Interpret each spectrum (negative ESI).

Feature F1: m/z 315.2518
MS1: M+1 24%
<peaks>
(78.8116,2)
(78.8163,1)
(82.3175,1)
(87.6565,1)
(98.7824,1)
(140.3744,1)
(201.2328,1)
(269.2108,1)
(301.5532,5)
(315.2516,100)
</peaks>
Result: Ion formula C18H35O4-; adduct and structure open. This scan alone may not settle the call. RT 572 s. Collision energy 25.

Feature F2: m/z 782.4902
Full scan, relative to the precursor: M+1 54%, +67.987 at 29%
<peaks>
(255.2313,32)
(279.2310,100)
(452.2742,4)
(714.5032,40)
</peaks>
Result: A weak lead: PE 34:2, C39H74NO8P, [M-H+HCOONa]-. Another ion of the same compound would help confirm this. Confidence 0.61. RT 573 s. Collision energy 25.
Peaks: 714.5032 C39H73NO8P- (CHNaO2 lost) | 452.2742 C21H43NO7P- | 279.2310 C18H31O2- | 255.2313 C16H31O2-

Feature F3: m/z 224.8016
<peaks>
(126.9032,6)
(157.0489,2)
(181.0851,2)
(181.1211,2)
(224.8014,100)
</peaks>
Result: Likely inorganic or metal-containing ion. This scan alone may not settle the call. Confidence 0.78. RT 576 s. Collision energy 25.

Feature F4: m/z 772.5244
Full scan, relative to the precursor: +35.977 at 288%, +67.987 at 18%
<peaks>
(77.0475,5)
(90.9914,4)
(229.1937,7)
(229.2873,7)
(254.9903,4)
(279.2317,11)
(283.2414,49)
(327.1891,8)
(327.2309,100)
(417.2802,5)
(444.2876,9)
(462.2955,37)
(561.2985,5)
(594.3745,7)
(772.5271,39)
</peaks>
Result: A weak lead: PE O-40:8, C45H76NO7P, [M-H]-. Confidence 0.57. RT 579 s. Collision energy 25.
Peaks: 772.5271 C45H75NO7P- precursor | 462.2955 C23H45NO6P- | 327.2309 C22H31O2- | 283.2414 C21H31- | 279.2317 C18H31O2- | 229.1937 C17H25-

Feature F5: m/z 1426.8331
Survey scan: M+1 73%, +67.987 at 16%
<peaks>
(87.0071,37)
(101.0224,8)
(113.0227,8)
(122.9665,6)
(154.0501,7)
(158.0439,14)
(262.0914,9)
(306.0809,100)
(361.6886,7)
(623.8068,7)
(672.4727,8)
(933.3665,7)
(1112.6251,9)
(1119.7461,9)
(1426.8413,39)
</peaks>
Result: Likely formula C69H125N3O27 ([M-H]-, ion C69H124N3O27-). Likely class: Sphingolipids. Confidence 0.86. RT 580 s. Collision energy 25.
Peaks: 1426.8413 C69H124N3O27- precursor | 1112.6251 C52H94N3O22- | 306.0809 C11H16NO9- | 262.0914 C10H16NO7- | 158.0439 C6H8NO4- | 154.0501 C7H8NO3- | 113.0227 C5H5O3-
Ranked candidates for C69H125N3O27 [M-H]-: 0.50 CCCCCCCCCCCCCC=CC(O)C(COC1OC(CO)C(OC2OC(CO)C(OC3OC(CO)C(O)C(O)C3NC(C)=O)C(OC3(C(=O)O)CC(O)C(NC(=O)CO)C(C(O)C(O)CO)O3)C2O)C(O)C1O)NC(=O)CCCCCCCCCCCCCCCCCCC | 0.50 none of these

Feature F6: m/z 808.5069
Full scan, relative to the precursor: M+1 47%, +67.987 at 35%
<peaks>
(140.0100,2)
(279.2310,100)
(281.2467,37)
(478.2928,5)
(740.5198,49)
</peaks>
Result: Probably PE 36:3, C41H76NO8P, as [M-H+HCOONa]-. Another ion of the same compound would help confirm this. Confidence 0.72. RT 580 s. Collision energy 25.
Peaks: 740.5198 C41H75NO8P- (CHNaO2 lost) | 281.2467 C18H33O2- | 279.2310 C18H31O2-

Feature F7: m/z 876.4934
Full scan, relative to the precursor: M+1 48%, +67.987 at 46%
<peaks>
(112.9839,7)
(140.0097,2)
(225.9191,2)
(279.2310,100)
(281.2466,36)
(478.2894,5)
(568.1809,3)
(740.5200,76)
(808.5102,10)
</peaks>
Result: Probably PE 38:6, C43H74NO8P, as [M+CF3COO]-. Another ion of the same compound would help confirm this. Confidence 0.73. RT 580 s. Collision energy 25.
Peaks: 281.2466 C18H33O2-

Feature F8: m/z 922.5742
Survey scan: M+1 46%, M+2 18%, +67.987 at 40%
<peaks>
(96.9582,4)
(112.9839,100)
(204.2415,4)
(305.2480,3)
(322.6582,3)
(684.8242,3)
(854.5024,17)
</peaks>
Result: Tentative composition C48H86NNaO12P-. Another ion of the same compound would help confirm this. Confidence 0.89. RT 581 s. Collision energy 25.
Peaks: 112.9839 C2H2NaO4-

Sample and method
Organism: Mus musculus
MS platform: Thermo Q Exactive Plus Orbitrap
This injection: method: negative mode, reversed phase C18; material: liver; genotype: LBP overexpression knock-in (LBP KI/KI); time: 16 weeks; treatment: high-fat diet; chromatography: Reversed phase; ACQUITY UPLC CSH C18 (100 x 2.1mm,1.7um)
Title: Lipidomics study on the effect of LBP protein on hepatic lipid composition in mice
